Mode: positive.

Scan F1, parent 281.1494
• 89.0592=1
• 101.0590=1 [C5H9O2+]
• 136.0612=1
• 147.0911=2 [C9H11N2+]
• 163.0858=1 [C9H11N2O+]
• 165.1016=2 [C9H13N2O+]
• 192.1020=1 [C11H14NO2+ loss of C3H7NO2]
• 221.0942=1
• 231.1122=1 [C13H15N2O2+ loss of CH6O2]
• 235.1099=2
• 235.1420=1
• 236.0910=1 [C12H14NO4+ loss of C2H7N]
• 237.1242=1
• 239.1034=1
• 245.1273=1 [C14H17N2O2+ loss of 2 H2O]
• 246.1126=1
• 249.0888=2
• 249.1222=3 [C13H17N2O3+ loss of CH4O]
• 253.1181=1 [C12H17N2O4+ loss of C2H4]
• 263.0714=1
• 263.1031=5
• 263.1380=8 [C14H19N2O3+ loss of H2O]
• 264.1223=2 [C14H18NO4+ loss of NH3]
• 281.1489=100 [C14H21N2O4+ precursor]
ID: Best ion formula, uncertain: C14H21N2O4+. Estimated probability 0.78. RT = 2.5 min

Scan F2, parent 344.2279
• 89.0592=68 [C4H9O2+]
• 107.0695=6 [C4H11O3+]
• 116.0698=14
• 119.0853=16 [C9H11+]
• 130.0492=10
• 130.0857=8
• 133.0854=100 [C6H13O3+]
• 147.0800=13 [C10H11O+]
• 161.0640=12
• 162.0756=50 [C6H12NO4+]
• 165.0901=7 [C10H13O2+]
• 177.1118=22 [C8H17O4+]
• 234.1116=5
• 239.1481=6 [C10H23O6+]
• 248.0914=6
• 262.1075=4
• 264.1222=7
• 270.1684=9
• 280.1174=11
• 283.1729=8
• 284.1117=8
• 294.0969=5
• 294.1321=4
• 298.1265=6
• 299.1363=4
• 300.1293=6
• 300.1661=6
• 308.1121=19
• 312.1053=8
• 316.1205=7
• 326.1241=23
• 326.1598=15
• 326.1948=8
• 327.0984=4
• 327.1301=6
• 327.2003=19 [C14H31O8+ loss of NH3]
ID: Best ion formula, uncertain: C14H34NO8+. Estimated probability 0.90. RT = 2.6 min

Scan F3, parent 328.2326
• 89.0592=74 [C4H9O2+]
• 107.0699=5 [C4H11O3+]
• 133.0855=100 [C6H13O3+]
• 134.0890=6
• 151.0961=4 [C6H15O4+]
• 177.1117=33 [C8H17O4+]
• 195.1221=8 [C8H19O5+]
• 239.1482=11 [C10H23O6+ loss of C4H11NO]
• 283.1744=77 [C12H27O7+ loss of C2H7N]
• 284.1780=11
ID: Tentatively CCOCCOCCOCCOCCOCCOCCO (C14H30O7, [M+NH4]+). Likely class: Organooxygen compounds. Estimated probability 0.62. RT = 2.6 min.
Structure candidates for C14H30O7 [M+NH4]+, most likely first: CCOCCOCCOCCOCCOCCOCCO: 62% | something else: 38%

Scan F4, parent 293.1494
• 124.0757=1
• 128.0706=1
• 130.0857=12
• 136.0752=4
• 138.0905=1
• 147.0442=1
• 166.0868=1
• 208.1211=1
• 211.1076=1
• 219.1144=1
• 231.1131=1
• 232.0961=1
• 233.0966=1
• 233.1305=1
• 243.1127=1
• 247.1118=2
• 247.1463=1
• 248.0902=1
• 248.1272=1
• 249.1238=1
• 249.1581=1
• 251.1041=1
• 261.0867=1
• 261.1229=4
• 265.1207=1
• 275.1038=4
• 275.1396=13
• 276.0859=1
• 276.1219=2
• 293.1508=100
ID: Mass differences fit NH3 to 276.1219, CH4O to 261.1229. Fragments with one fitting formula: 138.0905 C8H12NO+, 136.0752 C8H10NO+, 130.0857 C6H12NO2+. No confident formula. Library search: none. RT = 2.8 min

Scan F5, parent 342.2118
• 87.0435=20 [C4H7O2+]
• 89.0591=54 [C4H9O2+]
• 103.0384=100 [C4H7O3+]
• 103.0747=6 [C5H11O2+]
• 107.0699=7 [C4H11O3+]
• 117.0545=4 [C5H9O3+]
• 131.0697=41 [C6H11O3+]
• 133.0853=62 [C6H13O3+]
• 147.0645=23 [C6H11O4+]
• 151.0956=5 [C6H15O4+]
• 163.0957=23 [C7H15O4+]
• 165.1117=10 [C7H17O4+]
• 175.0958=31 [C8H15O4+]
• 177.1114=35 [C8H17O4+]
• 191.0907=14
• 195.1225=5 [C8H19O5+]
• 207.1222=7 [C9H19O5+]
• 235.1172=6
• 251.1482=19 [C11H23O6+ loss of C3H9NO2]
• 269.1581=21 [C11H25O7+ loss of C3H7NO]
• 278.0997=7
• 279.1436=9 [C12H23O7+ loss of C2H9NO]
• 282.0952=6
• 283.1279=4
• 296.1123=6
• 296.1493=5
• 297.1531=54 [C12H25O8+ loss of C2H7N]
• 298.1560=6
• 306.0992=5
• 306.1325=6
• 310.0910=5
• 324.1114=13
• 324.1443=15
• 324.1805=7
• 325.1392=7
ID: Tentatively CCOC(=O)COCCOCCOCCOCCOCCO or a related isomer (C14H28O8, [M+NH4]+). Estimated probability 0.51. RT = 2.7 min.
Structure candidates for C14H28O8 [M+NH4]+, most likely first: CCOC(=O)COCCOCCOCCOCCOCCO: 42% | something else: 58%

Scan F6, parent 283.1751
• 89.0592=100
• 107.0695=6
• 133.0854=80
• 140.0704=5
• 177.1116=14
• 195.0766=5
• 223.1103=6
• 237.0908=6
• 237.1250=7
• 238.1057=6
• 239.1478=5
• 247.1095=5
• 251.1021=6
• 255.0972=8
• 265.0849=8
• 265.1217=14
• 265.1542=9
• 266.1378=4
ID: Tentative formulas, best first: C12H27O7+ 0.55. Top candidate: [M+H]+ of C12H26O7. Assuming C12H27O7+: fragments: 239.1478 C10H23O6+, 177.1116 C8H17O4+, 133.0854 C6H13O3+, 107.0695 C4H11O3+, 89.0592 C4H9O2+. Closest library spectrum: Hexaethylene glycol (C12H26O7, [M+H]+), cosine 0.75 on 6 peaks; too weak to name it. RT = 3.0 min

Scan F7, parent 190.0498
• 120.0803=7
• 162.0545=38 [C9H8NO2+ loss of CO]
• 190.0499=100 [C10H8NO3+ precursor]
ID: Tentatively Kynurenic acid, O=C(O)c1cc(=O)c2ccccc2[nH]1 (C10H7NO3, [M+H]+). Estimated probability 0.61. RT = 2.5 min.
Structure candidates for C10H7NO3 [M+H]+, most likely first: Kynurenic acid, O=C(O)c1cc(=O)c2ccccc2[nH]1: 61% | 8-hydroxy-2-quinolinecarboxylic acid, O=C(O)c1ccc2cccc(O)c2n1: 5% | something else: 34%

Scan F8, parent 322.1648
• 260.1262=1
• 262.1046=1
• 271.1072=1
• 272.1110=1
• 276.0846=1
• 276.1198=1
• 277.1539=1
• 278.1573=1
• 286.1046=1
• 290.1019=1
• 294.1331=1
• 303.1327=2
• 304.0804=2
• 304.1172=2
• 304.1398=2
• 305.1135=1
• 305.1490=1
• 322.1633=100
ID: Best ion formula, uncertain: C17H24NO5+. This ion alone may not settle the call. RT = 2.9 min

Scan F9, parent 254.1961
• 59.0493=8 [C3H7O+]
• 89.0591=19 [C4H9O2+]
• 103.0386=5 [C4H7O3+]
• 103.0749=41 [C5H11O2+]
• 117.0540=55 [C5H9O3+]
• 133.0854=29 [C6H13O3+]
• 147.1012=16
• 166.0867=9
• 176.0707=6
• 176.1077=6
• 180.0663=7
• 180.1006=14
• 190.0867=6
• 192.1022=5
• 194.0804=15
• 194.1180=6
• 204.0657=8
• 208.0604=6
• 208.0960=31
• 208.1335=8
• 209.0995=5
• 209.1378=100 [C9H21O5+ loss of C2H7N]
• 210.1129=6
• 212.1283=6
• 218.0795=9
• 218.1181=9
• 222.0747=29
• 222.1128=8
• 226.0870=11
• 226.1071=15
• 226.1246=6
• 236.0551=7
• 236.0907=49
• 236.1272=38
• 236.1625=13
• 237.1246=5
ID: Best ion formula, uncertain: C11H28NO5+. Estimated probability 0.59. RT = 2.6 min

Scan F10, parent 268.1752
• 89.0599=5 [C4H9O2+]
• 117.0543=100 [C5H9O3+]
• 120.0806=5
• 135.0658=4
• 135.0808=4 [C9H11O+]
• 161.0812=4
• 163.0963=14 [C7H15O4+]
• 177.0914=6
• 179.0921=5
• 179.1070=4
• 191.0913=6 [C8H15O5+ loss of C3H11NO]
• 194.0816=5
• 194.1164=7
• 204.1024=6
• 206.1183=5
• 208.0604=7
• 208.0942=7
• 208.1328=8
• 218.0821=6
• 222.0762=7
• 222.1125=15
• 222.1495=4
• 223.1176=59 [C9H19O6+ loss of C2H7N]
• 224.1283=4
• 232.0961=7
• 236.0908=19
• 236.1107=4
• 241.0873=4
• 250.0701=15
• 250.1065=66
• 250.1408=12
• 250.1781=7
• 251.1057=9
• 251.1388=11
ID: Likely formula C11H22O6 ([M+NH4]+, ion C11H26NO6+). A better scan would help confirm this. Estimated probability 0.76. RT = 2.5 min

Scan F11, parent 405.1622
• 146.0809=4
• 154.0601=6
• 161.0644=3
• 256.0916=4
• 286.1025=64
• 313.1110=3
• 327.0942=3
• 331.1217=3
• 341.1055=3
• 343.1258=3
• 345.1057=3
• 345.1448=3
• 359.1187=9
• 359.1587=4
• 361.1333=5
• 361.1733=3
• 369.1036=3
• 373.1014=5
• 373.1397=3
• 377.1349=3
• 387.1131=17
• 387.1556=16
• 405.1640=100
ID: Mass differences fit C2H6O to 359.1187. Fragments with one fitting formula: 154.0601 C6H8N3O2+, 146.0809 C6H12NO3+. No confident formula. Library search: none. RT = 2.6 min

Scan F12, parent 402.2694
• 87.0433=14 [C4H7O2+]
• 89.0592=79 [C4H9O2+]
• 101.0593=59 [C5H9O2+]
• 103.0378=16 [C4H7O3+]
• 133.0855=100 [C6H13O3+]
• 145.0857=51 [C7H13O3+]
• 151.0957=27 [C6H15O4+]
• 177.1108=18 [C8H17O4+]
• 189.1108=14 [C9H17O4+]
• 195.1216=24 [C8H19O5+]
• 207.1218=19 [C9H19O5+]
• 305.1452=19
• 356.1567=16
• 357.2096=51 [C15H33O9+ loss of C2H7N]
• 366.1505=14
• 384.1151=26
• 384.1544=63
• 384.1917=17
• 385.1384=47
ID: Likely formula C17H36O9 ([M+NH4]+, ion C17H40NO9+). Estimated probability 0.72. RT = 2.7 min

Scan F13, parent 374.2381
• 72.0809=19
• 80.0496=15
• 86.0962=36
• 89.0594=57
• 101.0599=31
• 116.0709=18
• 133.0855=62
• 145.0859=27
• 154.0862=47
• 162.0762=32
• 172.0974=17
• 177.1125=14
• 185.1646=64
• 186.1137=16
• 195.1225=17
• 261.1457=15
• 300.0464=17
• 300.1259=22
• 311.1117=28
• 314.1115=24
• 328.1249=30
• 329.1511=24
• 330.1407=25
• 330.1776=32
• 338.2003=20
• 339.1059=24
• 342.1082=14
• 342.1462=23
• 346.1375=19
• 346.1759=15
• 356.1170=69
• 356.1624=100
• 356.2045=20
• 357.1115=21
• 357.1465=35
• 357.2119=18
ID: The ion is C15H36NO9+. A better scan would help confirm this. RT = 2.7 min

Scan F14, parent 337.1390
• 70.0646=2 [C4H8N+]
• 217.1343=1
• 220.0957=1 [C12H14NO3+]
• 240.1223=1 [C12H18NO4+ loss of C4H3NO2]
• 243.1127=1 [C14H15N2O2+ loss of C2H6O4]
• 247.1433=1 [C14H19N2O2+ loss of C2H2O4]
• 261.1224=1 [C14H17N2O3+ loss of C2H4O3]
• 275.1378=2 [C15H19N2O3+ loss of CH2O3]
• 277.1190=1
• 287.1043=1
• 291.0984=1
• 291.1341=2
• 292.1164=1 [C15H18NO5+ loss of CH3NO]
• 293.1490=2 [C15H21N2O4+ loss of CO2]
• 301.1180=1 [C16H17N2O4+ loss of 2 H2O]
• 305.1125=7 [C15H17N2O5+ loss of CH4O]
• 309.1420=1
• 319.0930=2
• 319.1292=8
• 319.1662=2
• 320.1108=1 [C16H18NO6+ loss of NH3]
• 337.1400=100 [C16H21N2O6+ precursor]
ID: Best ion formula, uncertain: C16H21N2O6+. Estimated probability 0.81. RT = 2.5 min

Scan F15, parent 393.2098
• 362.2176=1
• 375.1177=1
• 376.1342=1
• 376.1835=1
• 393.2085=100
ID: Best ion formula, uncertain: C16H34NaO9+. This ion alone may not settle the call. RT = 2.9 min

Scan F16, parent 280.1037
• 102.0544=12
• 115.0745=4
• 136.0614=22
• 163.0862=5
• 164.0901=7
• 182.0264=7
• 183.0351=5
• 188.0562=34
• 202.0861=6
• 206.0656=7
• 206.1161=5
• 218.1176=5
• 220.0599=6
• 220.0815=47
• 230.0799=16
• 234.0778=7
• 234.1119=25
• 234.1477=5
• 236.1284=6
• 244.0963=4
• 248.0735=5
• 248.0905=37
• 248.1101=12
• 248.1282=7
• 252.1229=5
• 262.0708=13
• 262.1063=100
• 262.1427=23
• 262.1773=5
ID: Likely formula C11H13N5O4 ([M+H]+, ion C11H14N5O4+). RT = 2.9 min

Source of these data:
Source given for the study: environmental samples
Mass spectrometer: LTQ Orbitrap Elite
Material: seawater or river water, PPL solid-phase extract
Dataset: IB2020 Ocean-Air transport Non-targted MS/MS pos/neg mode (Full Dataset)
